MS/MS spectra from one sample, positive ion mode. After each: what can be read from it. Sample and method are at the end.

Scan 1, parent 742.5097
m/z=107.0855 | abundance=167 | ann=C8H11+;
m/z=109.1012 | abundance=91 | ann=C8H13+;
m/z=125.0961 | abundance=469 | ann=C8H13O+;
m/z=137.0961 | abundance=127 | ann=C9H13O+;
m/z=149.0961 | abundance=190 | ann=C10H13O+;
m/z=167.1067 | abundance=191 | ann=C10H15O2+;
m/z=207.1379 | abundance=200 | ann=C13H19O2+;
m/z=247.1693 | abundance=198 | ann=C16H23O2+;
m/z=263.1642 | abundance=139 | ann=C16H23O3+;
m/z=265.1798 | abundance=521 | ann=C16H25O3+;
m/z=321.2060 | abundance=176 | ann=C19H29O4+;
m/z=331.2267 | abundance=209 | ann=C21H31O3+;
m/z=349.2372 | abundance=173 | ann=C21H33O4+;
m/z=389.2685 | abundance=116 | ann=C24H37O4+;
m/z=405.2635 | abundance=91 | ann=C24H37O5+;
m/z=407.2790 | abundance=160 | ann=C24H39O5+;
m/z=449.2895 | abundance=147 | ann=C26H41O6+;
m/z=461.3275 | abundance=247 | ann=C28H45O5+;
m/z=479.3150 | abundance=155;
m/z=497.3264 | abundance=158;
m/z=515.3366 | abundance=215;
m/z=603.4042 | abundance=99;
m/z=621.4152 | abundance=246;
m/z=639.4257 | abundance=463 | ann=C39H59O7+;
m/z=640.4288 | abundance=103;
m/z=657.4363 | abundance=1000 | ann=C39H61O8+ loss of CH11NO3;
m/z=658.4394 | abundance=214;
m/z=675.4468 | abundance=321 | ann=C39H63O9+ loss of CH9NO2
Annotation: [M+NH4]+ of C40H68O11; best candidate, uncertain: Nigericin, COC1CC(CC2CCC(C)C(C(C)C(=O)O)O2)OC2(OC(C)(C3CCC(C)(C4OC(C5OC(O)(CO)C(C)CC5C)CC4C)O3)CC2C)C1C. tR 8.2 min.
Structure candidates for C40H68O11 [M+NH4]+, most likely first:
- 0.53 Nigericin, COC1CC(CC2CCC(C)C(C(C)C(=O)O)O2)OC2(OC(C)(C3CCC(C)(C4OC(C5OC(O)(CO)C(C)CC5C)CC4C)O3)CC2C)C1C
- 0.14 Abierixin, COC1CC(CC(O)CCC(C)C=C(C)C(=O)O)OC2(OC(C)(C3CCC(C)(C4OC(C5OC(O)(CO)C(C)CC5C)CC4C)O3)CC2C)C1C
- 0.33 none of these

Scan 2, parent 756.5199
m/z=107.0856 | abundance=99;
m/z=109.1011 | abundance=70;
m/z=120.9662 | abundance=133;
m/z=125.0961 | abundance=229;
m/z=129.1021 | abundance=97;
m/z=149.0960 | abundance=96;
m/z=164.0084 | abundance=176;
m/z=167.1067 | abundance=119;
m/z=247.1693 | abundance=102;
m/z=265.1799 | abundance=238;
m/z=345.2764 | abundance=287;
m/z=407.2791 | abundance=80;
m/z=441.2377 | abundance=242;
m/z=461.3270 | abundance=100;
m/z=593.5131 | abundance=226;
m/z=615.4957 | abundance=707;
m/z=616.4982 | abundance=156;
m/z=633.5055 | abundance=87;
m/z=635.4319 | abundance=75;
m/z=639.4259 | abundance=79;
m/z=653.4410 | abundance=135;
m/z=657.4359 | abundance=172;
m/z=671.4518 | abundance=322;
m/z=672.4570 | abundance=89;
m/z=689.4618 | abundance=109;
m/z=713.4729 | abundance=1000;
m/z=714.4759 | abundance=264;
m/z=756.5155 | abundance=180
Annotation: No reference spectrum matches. No confident formula. By mass alone: 167.1067 C10H15O2+, 149.0960 C10H13O+, 129.1021 C6H13N2O+, 125.0961 C8H13O+, 109.1011 C8H13+, 107.0856 C8H11+. tR 8.3 min.

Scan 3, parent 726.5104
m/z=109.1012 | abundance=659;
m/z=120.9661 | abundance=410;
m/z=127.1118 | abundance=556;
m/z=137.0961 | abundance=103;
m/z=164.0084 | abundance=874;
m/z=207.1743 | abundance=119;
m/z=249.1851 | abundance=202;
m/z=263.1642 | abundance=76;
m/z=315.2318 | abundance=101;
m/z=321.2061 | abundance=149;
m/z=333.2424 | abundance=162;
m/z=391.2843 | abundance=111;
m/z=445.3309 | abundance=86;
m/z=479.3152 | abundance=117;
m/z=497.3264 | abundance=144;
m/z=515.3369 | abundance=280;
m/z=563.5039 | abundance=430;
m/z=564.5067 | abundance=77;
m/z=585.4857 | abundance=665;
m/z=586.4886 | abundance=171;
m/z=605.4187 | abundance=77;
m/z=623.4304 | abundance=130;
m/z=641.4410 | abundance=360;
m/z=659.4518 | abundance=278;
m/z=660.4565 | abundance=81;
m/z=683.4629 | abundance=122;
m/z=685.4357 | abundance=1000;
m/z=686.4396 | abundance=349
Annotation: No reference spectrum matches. No confident formula. By mass alone: 137.0961 C9H13O+, 127.1118 C8H15O+, 109.1012 C8H13+. tR 8.4 min.

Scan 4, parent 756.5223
m/z=107.0855 | abundance=163 | ann=C8H11+;
m/z=109.1012 | abundance=98 | ann=C8H13+;
m/z=120.9661 | abundance=118;
m/z=125.0961 | abundance=387 | ann=C8H13O+;
m/z=149.0962 | abundance=153 | ann=C10H13O+;
m/z=164.0083 | abundance=182;
m/z=167.1067 | abundance=122 | ann=C10H15O2+;
m/z=207.1378 | abundance=123 | ann=C13H19O2+;
m/z=247.1691 | abundance=91 | ann=C16H23O2+;
m/z=265.1798 | abundance=333 | ann=C16H25O3+;
m/z=331.2271 | abundance=124 | ann=C21H31O3+;
m/z=335.2214 | abundance=89 | ann=C20H31O4+;
m/z=345.2764 | abundance=235;
m/z=441.2377 | abundance=176;
m/z=511.3417 | abundance=114;
m/z=529.3513 | abundance=119;
m/z=593.5137 | abundance=201 | ann=C37H69O5+;
m/z=615.4960 | abundance=734;
m/z=616.5000 | abundance=161;
m/z=635.4299 | abundance=152;
m/z=653.4410 | abundance=277 | ann=C40H61O7+;
m/z=657.4367 | abundance=138 | ann=C39H61O8+ loss of C2H13NO3;
m/z=671.4518 | abundance=569 | ann=C40H63O8+ loss of CH11NO3;
m/z=672.4547 | abundance=154;
m/z=689.4626 | abundance=185 | ann=C40H65O9+ loss of CH9NO2;
m/z=713.4730 | abundance=1000 | ann=C38H67NO11+•;
m/z=714.4766 | abundance=228;
m/z=756.5153 | abundance=134
Annotation: Ion formula probably C41H74NO11+. This scan alone may not settle the call. tR 8.3 min.

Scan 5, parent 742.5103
m/z=107.0856 | abundance=201 | ann=C8H11+;
m/z=123.0416 | abundance=108;
m/z=123.0803 | abundance=118 | ann=C8H11O+;
m/z=125.0961 | abundance=557 | ann=C8H13O+;
m/z=137.0961 | abundance=108 | ann=C9H13O+;
m/z=149.0963 | abundance=151 | ann=C10H13O+;
m/z=167.1067 | abundance=149 | ann=C10H15O2+;
m/z=207.1382 | abundance=202 | ann=C13H19O2+;
m/z=247.1694 | abundance=220 | ann=C16H23O2+;
m/z=263.1634 | abundance=149 | ann=C16H23O3+;
m/z=265.1800 | abundance=417 | ann=C16H25O3+;
m/z=321.2062 | abundance=217 | ann=C19H29O4+;
m/z=331.2278 | abundance=151 | ann=C21H31O3+;
m/z=349.2371 | abundance=209 | ann=C21H33O4+;
m/z=405.2639 | abundance=125 | ann=C24H37O5+;
m/z=407.2794 | abundance=114 | ann=C24H39O5+;
m/z=449.2897 | abundance=187 | ann=C26H41O6+;
m/z=461.3282 | abundance=233;
m/z=479.3161 | abundance=167;
m/z=497.3264 | abundance=169;
m/z=515.3366 | abundance=228;
m/z=621.4166 | abundance=230;
m/z=639.4254 | abundance=551 | ann=C39H59O7+;
m/z=640.4296 | abundance=144;
m/z=657.4364 | abundance=1000 | ann=C39H61O8+ loss of CH11NO3;
m/z=658.4393 | abundance=247;
m/z=675.4473 | abundance=320 | ann=C39H63O9+ loss of CH9NO2;
m/z=699.4560 | abundance=165 | ann=C37H65NO11+•
Annotation: [M+NH4]+ of C40H68O11; best candidate, uncertain: Nigericin, COC1CC(CC2CCC(C)C(C(C)C(=O)O)O2)OC2(OC(C)(C3CCC(C)(C4OC(C5OC(O)(CO)C(C)CC5C)CC4C)O3)CC2C)C1C. tR 8.3 min.
Structure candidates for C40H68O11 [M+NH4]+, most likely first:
- 0.52 Nigericin, COC1CC(CC2CCC(C)C(C(C)C(=O)O)O2)OC2(OC(C)(C3CCC(C)(C4OC(C5OC(O)(CO)C(C)CC5C)CC4C)O3)CC2C)C1C
- 0.14 Abierixin, COC1CC(CC(O)CCC(C)C=C(C)C(=O)O)OC2(OC(C)(C3CCC(C)(C4OC(C5OC(O)(CO)C(C)CC5C)CC4C)O3)CC2C)C1C
- 0.34 none of these

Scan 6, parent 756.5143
m/z=100.0757 | abundance=57 | ann=C5H10NO+;
m/z=120.9663 | abundance=125;
m/z=123.0417 | abundance=37;
m/z=123.0804 | abundance=47 | ann=C8H11O+;
m/z=129.1023 | abundance=328;
m/z=155.0814 | abundance=58;
m/z=164.0084 | abundance=168 | ann=C2H8NNaO4P+;
m/z=209.0787 | abundance=32;
m/z=331.2609 | abundance=78 | ann=C20H36NaO2+;
m/z=332.1237 | abundance=52 | ann=C12H24NNaO6P+;
m/z=345.2764 | abundance=308 | ann=C21H38NaO2+;
m/z=346.2795 | abundance=42;
m/z=347.3049 | abundance=38;
m/z=365.3168 | abundance=109;
m/z=427.2215 | abundance=45 | ann=C20H37NaO6P+;
m/z=441.2379 | abundance=158 | ann=C21H39NaO6P+;
m/z=593.5140 | abundance=242 | ann=C37H69O5+;
m/z=594.5188 | abundance=44;
m/z=615.4958 | abundance=735 | ann=C37H68NaO5+;
m/z=616.4987 | abundance=182;
m/z=633.5047 | abundance=36;
m/z=713.4730 | abundance=1000 | ann=C37H71NaO9P+ loss of C2H5N;
m/z=714.4765 | abundance=194;
m/z=756.5140 | abundance=166 | ann=precursor
Annotation: Likely the lipid PE 34:1;O (C39H76NO9P, [M+Na]+). tR 8.1 min.

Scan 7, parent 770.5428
m/z=107.0857 | abundance=171 | ann=C8H11+;
m/z=123.0805 | abundance=153 | ann=C8H11O+;
m/z=125.0961 | abundance=557 | ann=C8H13O+;
m/z=129.1023 | abundance=209;
m/z=137.0964 | abundance=141 | ann=C9H13O+;
m/z=149.0960 | abundance=194 | ann=C10H13O+;
m/z=167.1068 | abundance=193 | ann=C10H15O2+;
m/z=207.1381 | abundance=181 | ann=C13H19O2+;
m/z=247.1691 | abundance=244 | ann=C16H23O2+;
m/z=263.1639 | abundance=152 | ann=C16H23O3+;
m/z=265.1798 | abundance=575 | ann=C16H25O3+;
m/z=321.2061 | abundance=189 | ann=C19H29O4+;
m/z=331.2270 | abundance=248 | ann=C21H31O3+;
m/z=349.2370 | abundance=128 | ann=C21H33O4+;
m/z=389.2681 | abundance=148 | ann=C24H37O4+;
m/z=407.2792 | abundance=154 | ann=C24H39O5+;
m/z=449.2889 | abundance=193 | ann=C26H41O6+;
m/z=461.3291 | abundance=267;
m/z=479.3159 | abundance=149;
m/z=497.3273 | abundance=182;
m/z=515.3365 | abundance=248;
m/z=603.4045 | abundance=136;
m/z=621.4157 | abundance=216;
m/z=639.4256 | abundance=642 | ann=C39H59O7+;
m/z=640.4296 | abundance=128;
m/z=657.4363 | abundance=1000 | ann=C39H61O8+;
m/z=658.4399 | abundance=257;
m/z=675.4477 | abundance=296 | ann=C39H63O9+ loss of C3H13NO2
Annotation: C42H76NO11+; most likely C42H72O11 as [M+NH4]+. No structure assigned. tR 8.1 min.

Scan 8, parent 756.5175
m/z=107.0855 | abundance=83 | ann=C8H11+;
m/z=109.1012 | abundance=141 | ann=C8H13+;
m/z=120.9661 | abundance=74;
m/z=125.0961 | abundance=154 | ann=C8H13O+;
m/z=127.1117 | abundance=66 | ann=C8H15O+;
m/z=153.0909 | abundance=77 | ann=C9H13O2+;
m/z=164.0083 | abundance=173 | ann=C2H8NNaO4P+;
m/z=167.1067 | abundance=110 | ann=C10H15O2+;
m/z=185.1172 | abundance=303 | ann=C10H17O3+;
m/z=207.1385 | abundance=60 | ann=C13H19O2+;
m/z=247.1696 | abundance=70 | ann=C16H23O2+;
m/z=265.1799 | abundance=184 | ann=C16H25O3+;
m/z=331.2265 | abundance=67 | ann=C21H31O3+;
m/z=331.2601 | abundance=93 | ann=C20H36NaO2+;
m/z=345.2766 | abundance=262 | ann=C21H38NaO2+;
m/z=429.3012 | abundance=57;
m/z=435.3097 | abundance=74 | ann=C26H43O5+;
m/z=441.2370 | abundance=179 | ann=C21H39NaO6P+;
m/z=461.3273 | abundance=147;
m/z=593.5132 | abundance=191;
m/z=615.4960 | abundance=625 | ann=C37H68NaO5+;
m/z=616.4998 | abundance=89;
m/z=653.4406 | abundance=130;
m/z=671.4513 | abundance=287;
m/z=689.4602 | abundance=60;
m/z=713.4731 | abundance=1000 | ann=C37H71NaO9P+ loss of C2H5N;
m/z=714.4767 | abundance=248;
m/z=756.5112 | abundance=117 | ann=precursor
Annotation: A weak lead: PE 34:1;O, C39H76NO9P, [M+Na]+. This scan alone may not settle the call. tR 8.5 min.

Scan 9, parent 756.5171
m/z=107.0855 | abundance=56 | ann=C8H11+;
m/z=109.1012 | abundance=49 | ann=C8H13+;
m/z=120.9661 | abundance=126;
m/z=123.0418 | abundance=82 | ann=C5H8NaO2+;
m/z=125.0961 | abundance=174 | ann=C8H13O+;
m/z=129.1022 | abundance=62;
m/z=149.0959 | abundance=67 | ann=C10H13O+;
m/z=164.0084 | abundance=173 | ann=C2H8NNaO4P+;
m/z=167.1066 | abundance=67 | ann=C10H15O2+;
m/z=207.1379 | abundance=49 | ann=C13H19O2+;
m/z=247.1694 | abundance=65 | ann=C16H23O2+;
m/z=265.1799 | abundance=181 | ann=C16H25O3+;
m/z=331.2266 | abundance=67 | ann=C21H31O3+;
m/z=331.2598 | abundance=90 | ann=C20H36NaO2+;
m/z=345.2766 | abundance=276 | ann=C21H38NaO2+;
m/z=349.2372 | abundance=49 | ann=C21H33O4+;
m/z=441.2378 | abundance=243 | ann=C21H39NaO6P+;
m/z=593.5137 | abundance=179 | ann=C37H69O5+;
m/z=615.4958 | abundance=686 | ann=C37H68NaO5+;
m/z=616.4984 | abundance=164;
m/z=639.4263 | abundance=59;
m/z=653.4407 | abundance=78;
m/z=657.4371 | abundance=132;
m/z=671.4527 | abundance=174;
m/z=675.4462 | abundance=53;
m/z=713.4727 | abundance=1000 | ann=C37H71NaO9P+ loss of C2H5N;
m/z=714.4759 | abundance=243;
m/z=756.5141 | abundance=159 | ann=precursor
Annotation: A weak lead: PE 34:1;O, C39H76NO9P, [M+Na]+. This scan alone may not settle the call. tR 8.2 min.

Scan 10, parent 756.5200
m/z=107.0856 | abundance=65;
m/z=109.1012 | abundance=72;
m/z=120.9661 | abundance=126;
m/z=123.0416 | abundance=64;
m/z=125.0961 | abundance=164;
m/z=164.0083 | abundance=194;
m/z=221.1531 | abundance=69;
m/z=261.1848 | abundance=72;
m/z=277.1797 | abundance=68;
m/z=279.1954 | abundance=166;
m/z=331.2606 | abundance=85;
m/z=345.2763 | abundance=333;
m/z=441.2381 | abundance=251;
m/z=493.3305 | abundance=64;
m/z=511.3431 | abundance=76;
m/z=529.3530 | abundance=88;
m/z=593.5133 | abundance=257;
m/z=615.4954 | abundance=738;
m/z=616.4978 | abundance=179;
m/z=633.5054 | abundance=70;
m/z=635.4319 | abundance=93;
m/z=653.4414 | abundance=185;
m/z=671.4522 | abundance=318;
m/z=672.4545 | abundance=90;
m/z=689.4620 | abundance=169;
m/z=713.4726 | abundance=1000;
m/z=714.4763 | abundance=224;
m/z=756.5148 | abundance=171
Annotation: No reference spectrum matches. No confident formula. By mass alone: 125.0961 C8H13O+, 109.1012 C8H13+, 107.0856 C8H11+. tR 8.3 min.

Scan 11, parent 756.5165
m/z=120.9662 | abundance=110;
m/z=123.0417 | abundance=49 | ann=C5H8NaO2+;
m/z=123.0804 | abundance=39;
m/z=125.0961 | abundance=53 | ann=C8H13O+;
m/z=137.0572 | abundance=31;
m/z=164.0084 | abundance=166 | ann=C2H8NNaO4P+;
m/z=331.2609 | abundance=80 | ann=C20H36NaO2+;
m/z=345.2765 | abundance=282 | ann=C21H38NaO2+;
m/z=427.2223 | abundance=56 | ann=C20H37NaO6P+;
m/z=441.2372 | abundance=183 | ann=C21H39NaO6P+;
m/z=593.5134 | abundance=191;
m/z=594.5155 | abundance=55;
m/z=615.4960 | abundance=697 | ann=C37H68NaO5+;
m/z=616.4985 | abundance=171;
m/z=633.5048 | abundance=72 | ann=C37H70NaO6+;
m/z=653.4409 | abundance=37;
m/z=671.4516 | abundance=92;
m/z=689.4618 | abundance=32;
m/z=713.4728 | abundance=1000 | ann=C37H71NaO9P+ loss of C2H5N;
m/z=714.4764 | abundance=289;
m/z=756.5140 | abundance=139 | ann=precursor
Annotation: Likely the lipid PE 34:1;O (C39H76NO9P, [M+Na]+). tR 8.4 min.

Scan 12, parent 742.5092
m/z=107.0856 | abundance=272 | ann=C8H11+;
m/z=109.1012 | abundance=154 | ann=C8H13+;
m/z=113.0597 | abundance=133 | ann=C6H9O2+;
m/z=123.0803 | abundance=200 | ann=C8H11O+;
m/z=125.0962 | abundance=368 | ann=C8H13O+;
m/z=135.0806 | abundance=161 | ann=C9H11O+;
m/z=137.0962 | abundance=143 | ann=C9H13O+;
m/z=149.0962 | abundance=144 | ann=C10H13O+;
m/z=153.0908 | abundance=192 | ann=C9H13O2+;
m/z=167.1066 | abundance=224 | ann=C10H15O2+;
m/z=185.1172 | abundance=685 | ann=C10H17O3+;
m/z=237.1482 | abundance=135 | ann=C14H21O3+;
m/z=247.1689 | abundance=159 | ann=C16H23O2+;
m/z=251.1639 | abundance=240 | ann=C15H23O3+;
m/z=265.1799 | abundance=278 | ann=C16H25O3+;
m/z=393.2628 | abundance=140 | ann=C23H37O5+;
m/z=429.3007 | abundance=132;
m/z=447.3105 | abundance=263 | ann=C27H43O5+;
m/z=461.3257 | abundance=192 | ann=C28H45O5+;
m/z=515.3362 | abundance=163;
m/z=601.4785 | abundance=226;
m/z=621.4130 | abundance=250;
m/z=639.4262 | abundance=555 | ann=C39H59O7+;
m/z=640.4268 | abundance=153;
m/z=657.4369 | abundance=1000 | ann=C39H61O8+ loss of CH11NO3;
m/z=658.4386 | abundance=162;
m/z=675.4464 | abundance=426 | ann=C39H63O9+ loss of CH9NO2;
m/z=699.4589 | abundance=313
Annotation: [M+NH4]+ of C40H68O11; probably Nigericin, COC1CC(CC2CCC(C)C(C(C)C(=O)O)O2)OC2(OC(C)(C3CCC(C)(C4OC(C5OC(O)(CO)C(C)CC5C)CC4C)O3)CC2C)C1C or a near isomer. This scan alone may not settle the call. tR 8.4 min.
Structure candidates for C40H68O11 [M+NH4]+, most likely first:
- 0.21 Nigericin, COC1CC(CC2CCC(C)C(C(C)C(=O)O)O2)OC2(OC(C)(C3CCC(C)(C4OC(C5OC(O)(CO)C(C)CC5C)CC4C)O3)CC2C)C1C
- 0.08 Abierixin, COC1CC(CC(O)CCC(C)C=C(C)C(=O)O)OC2(OC(C)(C3CCC(C)(C4OC(C5OC(O)(CO)C(C)CC5C)CC4C)O3)CC2C)C1C
- 0.03 COC(=O)C(C)C1OC(CC2CC(O)C(C)C3(O2)OC(C)(C2CCC(C)(C4OC(C5OC(O)(CO)C(C)CC5C)CC4C)O2)CC3C)CCC1C (in silico)
- 0.68 none of these

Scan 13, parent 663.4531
m/z=123.0416 | abundance=32;
m/z=231.1707 | abundance=74;
m/z=405.3478 | abundance=40 | ann=C23H50O3P+;
m/z=433.3419 | abundance=53;
m/z=439.2033 | abundance=150 | ann=C26H32O4P+;
m/z=495.2661 | abundance=1000 | ann=C30H40O4P+;
m/z=496.2691 | abundance=137;
m/z=551.3287 | abundance=594 | ann=C34H48O4P+;
m/z=552.3317 | abundance=153;
m/z=607.3916 | abundance=127 | ann=C38H56O4P+ loss of C4H8
Annotation: Likely Tris(2,4-di-tert-butylphenyl)phosphate, CC(C)(C)c1ccc(OP(=O)(Oc2ccc(C(C)(C)C)cc2C(C)(C)C)Oc2ccc(C(C)(C)C)cc2C(C)(C)C)c(C(C)(C)C)c1 (C42H63O4P, [M+H]+). Class: Organic phosphoric acids and derivatives. tR 8.4 min.
Structure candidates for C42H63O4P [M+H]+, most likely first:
- 0.81 Tris(2,4-di-tert-butylphenyl)phosphate, CC(C)(C)c1ccc(OP(=O)(Oc2ccc(C(C)(C)C)cc2C(C)(C)C)Oc2ccc(C(C)(C)C)cc2C(C)(C)C)c(C(C)(C)C)c1
- 0.19 none of these

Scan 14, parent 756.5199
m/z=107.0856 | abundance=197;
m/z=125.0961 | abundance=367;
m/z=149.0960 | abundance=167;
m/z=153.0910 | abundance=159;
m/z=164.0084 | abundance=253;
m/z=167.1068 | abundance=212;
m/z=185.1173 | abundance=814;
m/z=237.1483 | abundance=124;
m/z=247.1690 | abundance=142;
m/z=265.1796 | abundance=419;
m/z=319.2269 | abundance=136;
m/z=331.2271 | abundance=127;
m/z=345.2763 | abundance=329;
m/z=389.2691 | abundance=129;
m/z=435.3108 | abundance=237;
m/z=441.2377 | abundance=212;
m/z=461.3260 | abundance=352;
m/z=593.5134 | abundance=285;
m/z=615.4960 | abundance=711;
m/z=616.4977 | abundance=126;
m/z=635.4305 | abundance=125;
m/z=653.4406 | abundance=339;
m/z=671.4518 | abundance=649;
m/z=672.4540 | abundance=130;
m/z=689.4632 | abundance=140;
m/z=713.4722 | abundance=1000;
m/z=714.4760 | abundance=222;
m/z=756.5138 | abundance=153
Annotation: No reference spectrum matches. No confident formula. By mass alone: 167.1068 C10H15O2+, 153.0910 C9H13O2+, 149.0960 C10H13O+, 125.0961 C8H13O+, 107.0856 C8H11+. tR 8.5 min.

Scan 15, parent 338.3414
m/z=100.0755 | abundance=174 | ann=C5H10NO+;
m/z=107.0855 | abundance=168 | ann=C8H11+;
m/z=109.1013 | abundance=568 | ann=C8H13+;
m/z=111.0803 | abundance=205 | ann=C7H11O+;
m/z=111.1168 | abundance=336 | ann=C8H15+;
m/z=114.0914 | abundance=229 | ann=C6H12NO+;
m/z=121.1012 | abundance=434 | ann=C9H13+;
m/z=123.0416 | abundance=142;
m/z=123.0802 | abundance=174 | ann=C8H11O+;
m/z=123.1166 | abundance=284 | ann=C9H15+;
m/z=125.0208 | abundance=176;
m/z=125.0962 | abundance=267 | ann=C8H13O+;
m/z=128.1068 | abundance=192 | ann=C7H14NO+;
m/z=135.1168 | abundance=482 | ann=C10H15+;
m/z=137.0572 | abundance=123;
m/z=137.0960 | abundance=111 | ann=C9H13O+;
m/z=137.1323 | abundance=187 | ann=C10H17+;
m/z=139.1118 | abundance=179 | ann=C9H15O+;
m/z=149.1325 | abundance=410 | ann=C11H17+;
m/z=163.1481 | abundance=275 | ann=C12H19+;
m/z=191.1792 | abundance=151;
m/z=209.0785 | abundance=616;
m/z=265.1044 | abundance=111;
m/z=303.3047 | abundance=443 | ann=C22H39+ loss of H2O + NH3;
m/z=304.3083 | abundance=114;
m/z=321.2781 | abundance=164;
m/z=321.3154 | abundance=625 | ann=C22H41O+ loss of NH3;
m/z=338.3420 | abundance=1000 | ann=precursor
Annotation: A weak lead: FA 22:1 amide, C22H43NO, [M+H]+. tR 8.2 min.

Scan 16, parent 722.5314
m/z=109.1012 | abundance=52 | ann=C8H13+;
m/z=137.1325 | abundance=30;
m/z=327.2895 | abundance=66 | ann=C20H39O3+;
m/z=329.2689 | abundance=31;
m/z=341.3061 | abundance=41 | ann=C21H41O3+;
m/z=580.5012 | abundance=111;
m/z=581.5139 | abundance=1000 | ann=C36H69O5+;
m/z=582.5172 | abundance=211
Annotation: Ion formula probably C38H77NO9P+. Class: Glycerophospholipids. tR 8.1 min.

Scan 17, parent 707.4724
m/z=107.0855 | abundance=448 | ann=C8H11+;
m/z=109.0648 | abundance=105 | ann=C7H9O+;
m/z=109.1012 | abundance=216 | ann=C8H13+;
m/z=121.1012 | abundance=132 | ann=C9H13+;
m/z=123.0804 | abundance=223 | ann=C8H11O+;
m/z=125.0961 | abundance=868 | ann=C8H13O+;
m/z=135.0804 | abundance=117 | ann=C9H11O+;
m/z=135.1168 | abundance=114 | ann=C10H15+;
m/z=137.0961 | abundance=243 | ann=C9H13O+;
m/z=143.1067 | abundance=128 | ann=C8H15O2+;
m/z=149.0961 | abundance=448 | ann=C10H13O+;
m/z=149.1326 | abundance=109 | ann=C11H17+;
m/z=153.0911 | abundance=157 | ann=C9H13O2+;
m/z=159.1169 | abundance=155 | ann=C12H15+;
m/z=167.1067 | abundance=631 | ann=C10H15O2+;
m/z=177.1274 | abundance=150 | ann=C12H17O+;
m/z=205.1223 | abundance=134 | ann=C13H17O2+;
m/z=207.1378 | abundance=130 | ann=C13H19O2+;
m/z=223.1328 | abundance=116 | ann=C13H19O3+;
m/z=247.1693 | abundance=300 | ann=C16H23O2+;
m/z=263.1642 | abundance=163 | ann=C16H23O3+;
m/z=265.1798 | abundance=1000 | ann=C16H25O3+;
m/z=303.1955 | abundance=120 | ann=C19H27O3+;
m/z=321.2059 | abundance=110 | ann=C19H29O4+;
m/z=331.2268 | abundance=112 | ann=C21H31O3+;
m/z=479.3160 | abundance=99;
m/z=565.5124 | abundance=220;
m/z=657.4363 | abundance=137 | ann=C39H61O8+ loss of CH6O2
Annotation: The ion is C40H67O10+. tR 8.1 min.
Structure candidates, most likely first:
- 0.20 Nigericin, COC1CC(CC2CCC(C)C(C(C)C(=O)O)O2)OC2(OC(C)(C3CCC(C)(C4OC(C5OC(O)(CO)C(C)CC5C)CC4C)O3)CC2C)C1C as [M+H-H2O]+
- 0.08 COC1CC(CC2CCC(C)C(C(C)C(=O)O)O2)OC2(OC(C)(C3CCC(C)(C4OC(C5OC(C=O)C(C)CC5C)CC4C)O3)CC2C)C1C as [M+H]+
- 0.06 Abierixin, COC1CC(CC(O)CCC(C)C=C(C)C(=O)O)OC2(OC(C)(C3CCC(C)(C4OC(C5OC(O)(CO)C(C)CC5C)CC4C)O3)CC2C)C1C as [M+H-H2O]+
- 0.66 none of these

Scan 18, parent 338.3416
m/z=100.0757 | abundance=111 | ann=C5H10NO+;
m/z=107.0855 | abundance=146 | ann=C8H11+;
m/z=109.1013 | abundance=320 | ann=C8H13+;
m/z=111.0804 | abundance=182 | ann=C7H11O+;
m/z=111.1168 | abundance=290 | ann=C8H15+;
m/z=114.0914 | abundance=177 | ann=C6H12NO+;
m/z=121.1011 | abundance=246 | ann=C9H13+;
m/z=123.0417 | abundance=106;
m/z=123.0805 | abundance=86 | ann=C8H11O+;
m/z=123.1169 | abundance=172 | ann=C9H15+;
m/z=125.0211 | abundance=94;
m/z=125.0962 | abundance=84 | ann=C8H13O+;
m/z=125.1325 | abundance=118 | ann=C9H17+;
m/z=128.1069 | abundance=92 | ann=C7H14NO+;
m/z=135.1169 | abundance=294 | ann=C10H15+;
m/z=137.0572 | abundance=94;
m/z=137.1325 | abundance=132 | ann=C10H17+;
m/z=139.1119 | abundance=121 | ann=C9H15O+;
m/z=142.1228 | abundance=107 | ann=C8H16NO+;
m/z=149.1326 | abundance=246 | ann=C11H17+;
m/z=163.1483 | abundance=149 | ann=C12H19+;
m/z=177.1638 | abundance=104 | ann=C13H21+;
m/z=191.1794 | abundance=124;
m/z=209.0786 | abundance=343;
m/z=223.0938 | abundance=85;
m/z=303.3045 | abundance=514 | ann=C22H39+ loss of H2O + NH3;
m/z=321.3150 | abundance=544 | ann=C22H41O+ loss of NH3;
m/z=338.3417 | abundance=1000 | ann=precursor
Annotation: A weak lead: FA 22:1 amide, C22H43NO, [M+H]+. tR 8.4 min.

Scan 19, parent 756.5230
m/z=107.0855 | abundance=203 | ann=C8H11+;
m/z=125.0962 | abundance=447 | ann=C8H13O+;
m/z=149.0963 | abundance=201 | ann=C10H13O+;
m/z=153.0910 | abundance=133 | ann=C9H13O2+;
m/z=164.0082 | abundance=135;
m/z=167.1068 | abundance=243 | ann=C10H15O2+;
m/z=185.1173 | abundance=1000 | ann=C10H17O3+;
m/z=237.1487 | abundance=150 | ann=C14H21O3+;
m/z=247.1693 | abundance=141 | ann=C16H23O2+;
m/z=265.1799 | abundance=536 | ann=C16H25O3+;
m/z=293.2110 | abundance=229 | ann=C18H29O3+;
m/z=331.2271 | abundance=189 | ann=C21H31O3+;
m/z=345.2768 | abundance=198;
m/z=407.2791 | abundance=183 | ann=C24H39O5+;
m/z=429.3000 | abundance=176;
m/z=435.3105 | abundance=436 | ann=C26H43O5+;
m/z=443.3155 | abundance=149;
m/z=461.3264 | abundance=459 | ann=C28H45O5+;
m/z=593.5141 | abundance=143 | ann=C37H69O5+;
m/z=615.4955 | abundance=466;
m/z=635.4324 | abundance=131;
m/z=653.4402 | abundance=295 | ann=C40H61O7+;
m/z=657.4377 | abundance=175 | ann=C39H61O8+ loss of C2H13NO3;
m/z=671.4519 | abundance=782 | ann=C40H63O8+ loss of CH11NO3;
m/z=672.4542 | abundance=168;
m/z=689.4628 | abundance=186 | ann=C40H65O9+ loss of CH9NO2;
m/z=713.4729 | abundance=709 | ann=C38H67NO11+•;
m/z=714.4757 | abundance=197
Annotation: Ion formula probably C41H74NO11+. This scan alone may not settle the call. tR 8.5 min.

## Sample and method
MS platform: Q Exactive
Method: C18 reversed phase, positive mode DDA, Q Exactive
Run type: pooled QC
Title: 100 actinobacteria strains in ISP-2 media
